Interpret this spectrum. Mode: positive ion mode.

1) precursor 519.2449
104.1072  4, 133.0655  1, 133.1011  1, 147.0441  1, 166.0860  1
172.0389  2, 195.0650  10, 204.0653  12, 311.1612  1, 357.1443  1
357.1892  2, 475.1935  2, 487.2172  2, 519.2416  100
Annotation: Small ions: 133.1011 C10H13+, 104.1072 C5H14NO+. No formula scored well. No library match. Observed at 203 s.

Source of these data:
Species: Stachytarpheta cayennensis
Instrument: Q Exactive
Run details: method: C18 reverse phase, positive mode, Q Exactive; material: plant; extract: methanol-water (4:1); latitude and longitude as deposited: 21.62 N, 158.01 W
Title: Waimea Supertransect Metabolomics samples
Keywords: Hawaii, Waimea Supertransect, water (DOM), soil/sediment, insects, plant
